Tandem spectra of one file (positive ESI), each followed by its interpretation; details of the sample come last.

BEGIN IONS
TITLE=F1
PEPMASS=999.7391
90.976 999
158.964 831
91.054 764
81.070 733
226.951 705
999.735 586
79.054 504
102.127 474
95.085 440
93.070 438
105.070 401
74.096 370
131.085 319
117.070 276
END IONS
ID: Composition C65H100NaO6+; not identified further. Likely class: Glycerolipids. This ion alone may not settle the call. CE 27.5.

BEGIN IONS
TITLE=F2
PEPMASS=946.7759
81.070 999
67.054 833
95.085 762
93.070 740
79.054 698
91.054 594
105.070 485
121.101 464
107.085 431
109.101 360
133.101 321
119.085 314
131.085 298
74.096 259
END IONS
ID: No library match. No confident formula. Fragments with one fitting formula: 95.085 C7H11+, 81.070 C6H9+, 67.054 C5H7+. CE 27.5.

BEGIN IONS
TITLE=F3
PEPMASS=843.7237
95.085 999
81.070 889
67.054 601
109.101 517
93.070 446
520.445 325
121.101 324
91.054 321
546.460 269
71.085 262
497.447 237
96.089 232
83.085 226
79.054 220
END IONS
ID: Tentative composition C53H96NO6+. CE 27.5.

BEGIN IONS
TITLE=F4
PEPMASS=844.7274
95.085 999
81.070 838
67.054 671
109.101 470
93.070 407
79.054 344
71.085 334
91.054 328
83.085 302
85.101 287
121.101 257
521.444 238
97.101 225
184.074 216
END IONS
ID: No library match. No confident formula. Fragments with one fitting formula: 95.085 C7H11+, 81.070 C6H9+, 67.054 C5H7+. CE 27.5.

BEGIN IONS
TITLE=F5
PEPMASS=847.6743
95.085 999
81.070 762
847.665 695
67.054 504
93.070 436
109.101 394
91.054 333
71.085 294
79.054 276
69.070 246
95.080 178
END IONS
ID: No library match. No confident formula. Fragments with one fitting formula: 95.085 C7H11+, 81.070 C6H9+, 67.054 C5H7+. CE 27.5.

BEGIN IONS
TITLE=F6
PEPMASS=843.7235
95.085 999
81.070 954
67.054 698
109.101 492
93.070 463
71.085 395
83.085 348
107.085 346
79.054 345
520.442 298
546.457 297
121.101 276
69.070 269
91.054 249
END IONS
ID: Tentative composition C53H96NO6+. CE 27.5.

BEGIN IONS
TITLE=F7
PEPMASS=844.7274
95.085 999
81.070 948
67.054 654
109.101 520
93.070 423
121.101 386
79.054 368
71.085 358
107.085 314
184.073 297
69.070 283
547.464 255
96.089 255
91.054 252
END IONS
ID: Tentative composition C53H96NO6+. CE 27.5.

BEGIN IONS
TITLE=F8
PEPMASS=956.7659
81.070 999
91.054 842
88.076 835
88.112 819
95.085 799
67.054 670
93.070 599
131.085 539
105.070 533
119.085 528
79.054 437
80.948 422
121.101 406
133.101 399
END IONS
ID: Tentative composition C62H102NO6+. A better scan would help confirm this. CE 27.5.

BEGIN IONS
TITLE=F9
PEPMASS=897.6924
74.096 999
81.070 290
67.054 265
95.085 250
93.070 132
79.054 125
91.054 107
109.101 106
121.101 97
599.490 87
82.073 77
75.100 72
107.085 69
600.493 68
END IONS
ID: Tentative composition C57H94NaO6+. CE 27.5.

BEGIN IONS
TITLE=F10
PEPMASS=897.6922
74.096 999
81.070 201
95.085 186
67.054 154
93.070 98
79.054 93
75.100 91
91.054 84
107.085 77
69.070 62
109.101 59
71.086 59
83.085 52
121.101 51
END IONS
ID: Tentative composition C57H94NaO6+. Much of the strong signal is not assigned to this ion. CE 27.5.

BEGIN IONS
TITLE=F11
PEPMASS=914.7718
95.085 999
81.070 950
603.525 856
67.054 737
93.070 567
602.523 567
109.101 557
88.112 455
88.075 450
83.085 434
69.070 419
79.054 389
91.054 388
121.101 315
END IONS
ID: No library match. No confident formula. Fragments with one fitting formula: 95.085 C7H11+, 81.070 C6H9+, 67.054 C5H7+. CE 27.5.

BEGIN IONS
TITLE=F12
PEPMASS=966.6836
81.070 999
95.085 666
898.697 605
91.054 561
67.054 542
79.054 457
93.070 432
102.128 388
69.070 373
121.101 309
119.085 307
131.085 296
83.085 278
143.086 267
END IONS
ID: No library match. No confident formula. Fragments with one fitting formula: 95.085 C7H11+, 91.054 C7H7+, 81.070 C6H9+. Possible markers: 91.054 (benzyl or tropylium). CE 27.5.

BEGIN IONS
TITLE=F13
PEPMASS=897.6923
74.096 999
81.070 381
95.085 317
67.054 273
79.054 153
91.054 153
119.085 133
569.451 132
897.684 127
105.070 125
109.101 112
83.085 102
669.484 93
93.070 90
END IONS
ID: Tentative composition C57H94NaO6+. CE 27.5.

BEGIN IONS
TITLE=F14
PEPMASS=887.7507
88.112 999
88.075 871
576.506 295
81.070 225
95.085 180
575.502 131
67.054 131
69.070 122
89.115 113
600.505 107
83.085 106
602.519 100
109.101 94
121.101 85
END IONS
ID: Composition C55H100NO7+; not identified further. What was isolated is the M+1 isotope of that ion. CE 27.5.

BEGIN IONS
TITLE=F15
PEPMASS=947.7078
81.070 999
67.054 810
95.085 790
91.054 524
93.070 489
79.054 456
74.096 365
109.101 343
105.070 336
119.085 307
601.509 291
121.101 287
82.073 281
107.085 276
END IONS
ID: Tentative composition C61H96NaO6+. CE 27.5.

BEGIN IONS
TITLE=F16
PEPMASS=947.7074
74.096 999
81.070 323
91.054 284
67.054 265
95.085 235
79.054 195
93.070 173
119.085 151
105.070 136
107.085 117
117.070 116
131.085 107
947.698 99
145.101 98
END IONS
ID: Tentative composition C61H96NaO6+. CE 27.5.

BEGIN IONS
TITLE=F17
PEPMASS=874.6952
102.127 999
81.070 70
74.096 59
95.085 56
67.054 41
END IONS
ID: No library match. No confident formula. Fragments with one fitting formula: 102.127 C6H16N+, 81.070 C6H9+, 74.096 C4H12N+. CE 27.5.

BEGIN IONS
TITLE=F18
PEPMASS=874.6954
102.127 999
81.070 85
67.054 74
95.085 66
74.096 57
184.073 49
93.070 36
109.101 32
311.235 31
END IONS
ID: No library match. No confident formula. Fragments with one fitting formula: 102.127 C6H16N+, 81.070 C6H9+, 67.054 C5H7+. CE 27.5.

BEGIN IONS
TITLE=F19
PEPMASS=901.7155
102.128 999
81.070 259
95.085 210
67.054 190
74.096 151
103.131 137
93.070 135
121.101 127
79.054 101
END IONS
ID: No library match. No confident formula. Fragments with one fitting formula: 102.128 C6H16N+, 95.085 C7H11+, 81.070 C6H9+. CE 27.5.

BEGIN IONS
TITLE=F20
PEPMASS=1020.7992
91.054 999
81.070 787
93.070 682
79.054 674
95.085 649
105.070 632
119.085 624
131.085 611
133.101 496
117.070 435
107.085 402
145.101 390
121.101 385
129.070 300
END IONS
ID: Tentative composition C67H106NO6+. CE 27.5.

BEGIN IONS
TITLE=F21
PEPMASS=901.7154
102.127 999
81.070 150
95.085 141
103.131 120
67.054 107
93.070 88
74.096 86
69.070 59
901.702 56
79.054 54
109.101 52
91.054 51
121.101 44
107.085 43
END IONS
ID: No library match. No confident formula. Fragments with one fitting formula: 102.127 C6H16N+, 95.085 C7H11+, 81.070 C6H9+. CE 27.5.

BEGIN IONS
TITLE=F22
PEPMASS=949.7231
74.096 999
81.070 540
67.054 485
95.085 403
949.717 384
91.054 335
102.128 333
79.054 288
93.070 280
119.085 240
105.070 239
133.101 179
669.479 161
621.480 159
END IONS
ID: Tentative composition C61H98NaO6+. CE 27.5.

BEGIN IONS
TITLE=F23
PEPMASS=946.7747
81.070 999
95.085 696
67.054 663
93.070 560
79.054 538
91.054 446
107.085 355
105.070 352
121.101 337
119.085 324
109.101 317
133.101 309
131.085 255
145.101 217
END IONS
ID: Tentative composition C61H102NO6+. What was isolated is the M+2 isotope of that ion. CE 27.5.

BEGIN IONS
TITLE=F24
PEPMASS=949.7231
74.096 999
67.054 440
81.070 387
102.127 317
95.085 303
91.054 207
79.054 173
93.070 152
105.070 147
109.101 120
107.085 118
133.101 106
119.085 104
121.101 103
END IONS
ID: Tentative composition C61H98NaO6+. CE 27.5.

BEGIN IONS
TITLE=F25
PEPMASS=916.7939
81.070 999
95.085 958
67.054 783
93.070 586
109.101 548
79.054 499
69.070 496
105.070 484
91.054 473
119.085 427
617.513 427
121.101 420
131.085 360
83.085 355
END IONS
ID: Tentative composition C57H106NO7+. CE 27.5.

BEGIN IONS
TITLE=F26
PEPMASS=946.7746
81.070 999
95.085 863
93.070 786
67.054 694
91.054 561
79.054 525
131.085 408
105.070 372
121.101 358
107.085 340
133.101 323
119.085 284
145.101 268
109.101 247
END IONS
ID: Tentative composition C61H102NO6+. CE 27.5.

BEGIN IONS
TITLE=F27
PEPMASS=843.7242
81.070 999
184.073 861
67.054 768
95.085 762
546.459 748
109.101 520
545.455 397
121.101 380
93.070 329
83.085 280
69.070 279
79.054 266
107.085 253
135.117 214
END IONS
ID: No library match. No confident formula. Fragments with one fitting formula: 95.085 C7H11+, 81.070 C6H9+, 67.054 C5H7+. CE 27.5.

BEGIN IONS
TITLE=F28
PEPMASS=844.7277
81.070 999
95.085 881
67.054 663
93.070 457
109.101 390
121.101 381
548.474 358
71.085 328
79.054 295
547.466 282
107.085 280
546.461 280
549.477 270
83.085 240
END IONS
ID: Tentative composition C53H96NO6+. Likely class: Glycerolipids. What was isolated is the M+2 isotope of that ion. CE 27.5.

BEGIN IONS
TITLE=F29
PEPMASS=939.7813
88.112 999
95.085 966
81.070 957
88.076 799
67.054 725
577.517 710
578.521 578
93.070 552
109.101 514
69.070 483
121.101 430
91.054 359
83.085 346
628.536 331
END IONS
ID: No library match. No confident formula. Fragments with one fitting formula: 95.085 C7H11+, 88.112 C5H14N+, 81.070 C6H9+. CE 27.5.
